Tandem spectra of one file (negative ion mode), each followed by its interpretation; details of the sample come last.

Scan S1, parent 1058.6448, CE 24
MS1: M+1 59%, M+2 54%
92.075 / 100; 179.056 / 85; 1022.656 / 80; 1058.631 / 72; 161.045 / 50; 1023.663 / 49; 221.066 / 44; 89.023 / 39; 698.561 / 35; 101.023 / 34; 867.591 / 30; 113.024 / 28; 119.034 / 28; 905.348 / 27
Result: The ion is C52H97ClNO18-. Another ion of the same compound would help confirm this. RT = 719 s

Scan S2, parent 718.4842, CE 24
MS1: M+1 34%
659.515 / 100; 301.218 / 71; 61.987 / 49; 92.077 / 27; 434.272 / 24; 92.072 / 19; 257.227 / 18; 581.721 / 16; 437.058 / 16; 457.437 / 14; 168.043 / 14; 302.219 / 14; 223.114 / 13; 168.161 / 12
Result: Tentative composition C41H69NO7P-. RT = 708 s

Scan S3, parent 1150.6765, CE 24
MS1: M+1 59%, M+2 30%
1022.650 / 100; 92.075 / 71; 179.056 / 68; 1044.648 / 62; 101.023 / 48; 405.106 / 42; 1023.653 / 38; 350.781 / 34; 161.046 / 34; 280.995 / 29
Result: Tentative composition C55H101NNaO22-. Another ion of the same compound would help confirm this. (p = 0.85). RT = 721 s.
Peak formulas, by exact mass: 161.046 = C6H9O5- | 179.056 = C6H11O6- | 1022.650 = C48H96NO21- loss of C7H5NaO

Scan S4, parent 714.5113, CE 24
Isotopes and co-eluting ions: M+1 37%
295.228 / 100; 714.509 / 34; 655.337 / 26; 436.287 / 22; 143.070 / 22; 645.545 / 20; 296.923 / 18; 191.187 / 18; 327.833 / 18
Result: Tentatively the lipid PE 34:2 (C39H74NO8P, [M-H]-). RT = 690 s

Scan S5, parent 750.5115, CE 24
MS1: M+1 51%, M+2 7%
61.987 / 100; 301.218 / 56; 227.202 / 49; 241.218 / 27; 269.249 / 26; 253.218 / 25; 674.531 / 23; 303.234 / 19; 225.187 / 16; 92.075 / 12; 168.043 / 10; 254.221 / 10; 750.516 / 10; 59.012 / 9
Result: Tentative composition C42H73NO8P-. Class: Glycerophospholipids. (p = 0.88). RT = 743 s.
Peak formulas, by exact mass: 168.043 = C4H11NO4P- | 225.187 = C14H25O2- | 227.202 = C14H27O2- | 241.218 = C15H29O2- | 253.218 = C16H29O2- | 269.249 = C17H33O2- | 301.218 = C20H29O2- | 303.234 = C20H31O2- | 750.516 = C42H73NO8P- (precursor)

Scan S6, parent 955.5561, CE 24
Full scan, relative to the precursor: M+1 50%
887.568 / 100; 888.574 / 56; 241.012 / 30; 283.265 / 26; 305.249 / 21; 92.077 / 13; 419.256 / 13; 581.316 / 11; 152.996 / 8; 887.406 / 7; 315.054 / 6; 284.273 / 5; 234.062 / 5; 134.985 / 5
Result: Likely the lipid PI 38:3 (C47H85O13P, [M-H+HCOONa]-). Another ion of the same compound would help confirm this. (p = 0.87). RT = 689 s.
Peak formulas, by exact mass: 134.985 = C3H4O4P- | 283.265 = C18H35O2- | 305.249 = C20H33O2- | 419.256 = C19H41NaO6P- | 887.568 = C47H84O13P- loss of CHNaO2 | 888.574 = C47H85O13P-•

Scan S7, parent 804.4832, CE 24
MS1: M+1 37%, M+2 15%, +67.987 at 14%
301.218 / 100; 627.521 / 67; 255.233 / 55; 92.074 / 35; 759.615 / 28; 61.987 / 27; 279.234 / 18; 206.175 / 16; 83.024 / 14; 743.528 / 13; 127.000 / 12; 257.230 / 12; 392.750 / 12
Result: Tentative composition C42H72NNaO10P-. Another ion of the same compound would help confirm this. RT = 726 s

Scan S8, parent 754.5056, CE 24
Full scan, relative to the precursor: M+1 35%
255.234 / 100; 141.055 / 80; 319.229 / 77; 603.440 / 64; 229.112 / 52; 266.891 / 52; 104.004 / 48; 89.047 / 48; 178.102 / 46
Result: Tentatively the lipid PE 36:4;O (C41H74NO9P, [M-H]-). (p = 0.59). RT = 670 s.
Peak formulas, by exact mass: 229.112 = C14H15NO2-• | 255.234 = C16H31O2- | 319.229 = C20H31O3- | 603.440 = C33H64O7P- loss of C8H9NO2

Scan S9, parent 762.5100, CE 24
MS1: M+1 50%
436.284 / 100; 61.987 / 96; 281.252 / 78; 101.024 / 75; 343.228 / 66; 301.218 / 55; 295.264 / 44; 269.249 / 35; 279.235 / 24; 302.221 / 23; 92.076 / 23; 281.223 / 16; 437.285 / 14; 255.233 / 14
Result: Tentative composition C43H73NO8P-. (p = 0.57). RT = 699 s.
Peak formulas, by exact mass: 255.233 = C16H31O2- | 269.249 = C17H33O2- | 295.264 = C19H35O2- | 301.218 = C20H29O2- | 343.228 = C22H31O3- | 436.284 = C21H43NO6P- | 437.285 = C25H42O4P-

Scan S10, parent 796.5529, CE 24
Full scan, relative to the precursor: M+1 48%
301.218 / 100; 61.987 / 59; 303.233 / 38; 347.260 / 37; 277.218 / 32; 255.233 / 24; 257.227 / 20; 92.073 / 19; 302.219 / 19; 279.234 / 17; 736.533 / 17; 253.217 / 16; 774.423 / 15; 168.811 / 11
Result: Tentative composition C44H79NO9P-. (p = 0.55). RT = 739 s.
Peak formulas, by exact mass: 255.233 = C16H31O2- | 257.227 = C19H29- | 277.218 = C18H29O2- | 279.234 = C18H31O2- | 301.218 = C20H29O2- | 303.233 = C20H31O2- | 347.260 = C22H35O3-

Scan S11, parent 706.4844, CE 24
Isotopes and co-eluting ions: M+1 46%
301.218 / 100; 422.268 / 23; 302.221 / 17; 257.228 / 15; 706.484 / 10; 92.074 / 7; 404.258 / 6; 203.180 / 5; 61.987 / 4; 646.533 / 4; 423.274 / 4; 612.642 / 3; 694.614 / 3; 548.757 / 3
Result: Tentative composition C40H69NO7P-. RT = 730 s.
Peak formulas, by exact mass: 203.180 = C15H23- | 257.228 = C19H29- | 301.218 = C20H29O2- | 404.258 = C20H39NO5P- | 422.268 = C20H41NO6P- | 706.484 = C40H69NO7P- (precursor)

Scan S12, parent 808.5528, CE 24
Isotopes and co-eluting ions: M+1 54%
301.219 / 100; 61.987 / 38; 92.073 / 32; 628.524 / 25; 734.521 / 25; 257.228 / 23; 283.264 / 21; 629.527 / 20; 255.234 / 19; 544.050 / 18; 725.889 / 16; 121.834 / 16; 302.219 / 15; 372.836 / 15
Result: Tentative composition C45H79NO9P-. Class: Glycerophospholipids. (p = 0.71). RT = 715 s.
Peak formulas, by exact mass: 92.073 = C3H10NO2- | 255.234 = C16H31O2- | 257.228 = C19H29- | 283.264 = C18H35O2- | 301.219 = C20H29O2-

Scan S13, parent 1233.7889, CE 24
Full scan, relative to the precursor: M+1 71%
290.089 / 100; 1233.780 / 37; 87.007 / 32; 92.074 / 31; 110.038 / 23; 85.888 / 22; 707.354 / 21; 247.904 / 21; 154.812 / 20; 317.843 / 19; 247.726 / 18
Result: Ion C63H113N2O21-, likely [M-H]- of C63H114N2O21; structure open. RT = 694 s

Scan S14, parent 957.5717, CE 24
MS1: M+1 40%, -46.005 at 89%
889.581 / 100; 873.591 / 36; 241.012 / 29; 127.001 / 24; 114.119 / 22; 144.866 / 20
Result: Tentative composition C48H87NaO15P-. Another ion of the same compound would help confirm this. (p = 0.56). RT = 713 s.
Peak formulas, by exact mass: 127.001 = C3H4NaO4-

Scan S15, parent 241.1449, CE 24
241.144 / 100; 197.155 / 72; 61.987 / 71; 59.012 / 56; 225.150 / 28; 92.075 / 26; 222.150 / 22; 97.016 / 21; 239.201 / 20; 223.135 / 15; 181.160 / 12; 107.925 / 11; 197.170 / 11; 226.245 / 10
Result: Mass differences fit CO2 to 197.155. The spectrum may be mixed. RT = 781 s

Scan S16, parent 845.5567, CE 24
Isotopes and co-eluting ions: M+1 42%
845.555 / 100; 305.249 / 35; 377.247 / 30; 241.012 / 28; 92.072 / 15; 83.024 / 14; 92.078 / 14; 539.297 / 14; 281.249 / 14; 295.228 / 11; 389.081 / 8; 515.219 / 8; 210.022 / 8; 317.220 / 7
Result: Tentative composition C45H82O12P-. Class: Glycerophospholipids. (p = 0.83). RT = 675 s.
Peak formulas, by exact mass: 241.012 = C6H10O8P- | 281.249 = C18H33O2- | 295.228 = C18H31O3- | 305.249 = C20H33O2- | 377.247 = C19H38O5P- | 389.081 = C19H18O7P- | 845.555 = C45H82O12P- (precursor)

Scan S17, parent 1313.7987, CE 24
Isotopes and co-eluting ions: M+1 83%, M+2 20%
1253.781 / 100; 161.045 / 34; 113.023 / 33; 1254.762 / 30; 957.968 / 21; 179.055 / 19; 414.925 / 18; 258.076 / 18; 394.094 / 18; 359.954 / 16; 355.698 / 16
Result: Tentative composition C64H117N2O25-. RT = 755 s

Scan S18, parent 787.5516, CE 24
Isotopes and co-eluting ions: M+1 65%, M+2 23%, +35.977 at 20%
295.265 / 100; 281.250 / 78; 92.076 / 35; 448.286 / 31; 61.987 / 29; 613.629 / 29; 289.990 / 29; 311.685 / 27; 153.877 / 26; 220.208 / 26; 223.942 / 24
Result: Tentative composition C43H80O10P-. RT = 673 s

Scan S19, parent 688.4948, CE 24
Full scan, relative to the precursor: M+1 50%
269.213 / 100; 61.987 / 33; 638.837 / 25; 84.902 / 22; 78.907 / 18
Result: Tentative composition C37H71NO8P-. (p = 0.60). RT = 692 s.
Peak formulas, by exact mass: 269.213 = C16H29O3-

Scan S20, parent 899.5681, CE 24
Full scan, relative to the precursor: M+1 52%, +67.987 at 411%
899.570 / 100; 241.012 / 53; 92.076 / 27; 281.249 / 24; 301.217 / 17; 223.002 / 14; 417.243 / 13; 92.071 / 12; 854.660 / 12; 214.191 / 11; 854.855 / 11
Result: Ion C48H84O13P-, likely [M-H]- of C48H85O13P; structure open. (p = 0.78). RT = 678 s.
Peak formulas, by exact mass: 223.002 = C6H8O7P- | 241.012 = C6H10O8P- | 281.249 = C18H33O2- | 301.217 = C20H29O2- | 899.570 = C48H84O13P- (precursor)

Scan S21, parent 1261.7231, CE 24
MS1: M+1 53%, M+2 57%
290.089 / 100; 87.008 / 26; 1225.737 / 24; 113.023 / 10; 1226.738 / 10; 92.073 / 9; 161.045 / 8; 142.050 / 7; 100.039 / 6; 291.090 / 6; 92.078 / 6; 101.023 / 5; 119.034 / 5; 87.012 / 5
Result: Tentative composition C60H110ClN2O23-. Another ion of the same compound would help confirm this. (p = 0.68). RT = 710 s.
Peak formulas, by exact mass: 92.073 = C3H10NO2- | 161.045 = C6H9O5- | 290.089 = C11H16NO8-

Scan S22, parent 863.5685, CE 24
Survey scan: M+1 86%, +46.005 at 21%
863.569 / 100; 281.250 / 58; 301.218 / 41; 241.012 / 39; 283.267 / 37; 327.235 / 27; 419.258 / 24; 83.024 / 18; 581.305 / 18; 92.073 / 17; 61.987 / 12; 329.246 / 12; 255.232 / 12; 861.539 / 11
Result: The ion is C45H84O13P-. RT = 751 s

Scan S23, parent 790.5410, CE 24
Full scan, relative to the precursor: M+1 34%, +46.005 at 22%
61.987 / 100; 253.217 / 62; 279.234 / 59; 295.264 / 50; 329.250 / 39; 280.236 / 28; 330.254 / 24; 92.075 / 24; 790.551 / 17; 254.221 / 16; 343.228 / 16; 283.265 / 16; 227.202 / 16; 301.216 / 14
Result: Tentative composition C45H77NO8P-. Another ion of the same compound would help confirm this. (p = 0.54). RT = 722 s.
Peak formulas, by exact mass: 227.202 = C14H27O2- | 253.217 = C16H29O2- | 279.234 = C18H31O2- | 283.265 = C18H35O2- | 295.264 = C19H35O2- | 343.228 = C22H31O3-

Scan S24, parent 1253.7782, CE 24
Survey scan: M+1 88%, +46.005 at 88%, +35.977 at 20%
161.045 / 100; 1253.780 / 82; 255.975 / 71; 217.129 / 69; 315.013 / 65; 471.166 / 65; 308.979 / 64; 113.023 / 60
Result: Tentative composition C62H113N2O23-. RT = 757 s

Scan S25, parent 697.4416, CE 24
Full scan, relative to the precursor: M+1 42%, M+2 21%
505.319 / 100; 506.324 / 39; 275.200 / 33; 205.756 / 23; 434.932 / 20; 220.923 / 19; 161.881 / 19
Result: Ranked ion formulas (unconfirmed): C35H61N4O10-, score 0.09. RT = 743 s

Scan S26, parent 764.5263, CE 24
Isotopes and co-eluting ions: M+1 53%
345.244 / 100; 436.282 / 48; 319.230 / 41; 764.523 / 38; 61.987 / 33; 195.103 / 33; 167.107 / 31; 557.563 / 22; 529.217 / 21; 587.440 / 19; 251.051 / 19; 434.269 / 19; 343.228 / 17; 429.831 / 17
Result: Tentative composition C43H75NO8P-. RT = 681 s

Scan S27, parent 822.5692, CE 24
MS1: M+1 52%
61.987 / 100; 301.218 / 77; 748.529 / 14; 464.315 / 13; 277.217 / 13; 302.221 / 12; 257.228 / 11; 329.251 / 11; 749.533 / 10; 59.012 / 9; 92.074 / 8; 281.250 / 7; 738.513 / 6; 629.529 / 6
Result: Tentative composition C46H81NO9P-. Class: Glycerophospholipids. (p = 0.75). RT = 745 s.
Peak formulas, by exact mass: 257.228 = C19H29- | 277.217 = C18H29O2- | 281.250 = C18H33O2- | 301.218 = C20H29O2- | 464.315 = C23H47NO6P- | 629.529 = C37H74O5P- loss of C9H7NO4 | 748.529 = C43H75NO7P- loss of C3H6O2

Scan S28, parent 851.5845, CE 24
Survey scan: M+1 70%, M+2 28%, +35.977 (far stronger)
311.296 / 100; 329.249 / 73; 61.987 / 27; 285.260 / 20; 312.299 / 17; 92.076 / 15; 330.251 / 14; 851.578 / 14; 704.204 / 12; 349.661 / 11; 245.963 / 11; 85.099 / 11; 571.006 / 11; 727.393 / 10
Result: Tentative composition C48H84O10P-. (p = 0.51). RT = 671 s.
Peak formulas, by exact mass: 285.260 = C21H33- | 311.296 = C20H39O2- | 329.249 = C22H33O2- | 851.578 = C48H84O10P- (precursor)

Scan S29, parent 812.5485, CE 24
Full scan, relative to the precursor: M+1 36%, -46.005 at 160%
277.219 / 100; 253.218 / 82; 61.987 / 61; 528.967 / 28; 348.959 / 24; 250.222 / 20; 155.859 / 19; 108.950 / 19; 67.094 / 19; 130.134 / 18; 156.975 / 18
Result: Tentative composition C44H79NO10P-. RT = 693 s

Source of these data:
Organism or sample type: Homo sapiens
Mass spectrometer: Thermo Q Exactive Orbitrap
Study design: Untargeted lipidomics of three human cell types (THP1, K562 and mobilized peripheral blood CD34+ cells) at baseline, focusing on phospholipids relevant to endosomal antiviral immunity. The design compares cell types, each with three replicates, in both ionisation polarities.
Sample: genotype: IFITM3 overexpression; material: cultured cells; strain: THP1; group: THP1 Oe-IFITM3; chromatography: Reversed phase; ACQUITY UPLC HSS T3 (150 x 2.1mm,1.8um)
Study: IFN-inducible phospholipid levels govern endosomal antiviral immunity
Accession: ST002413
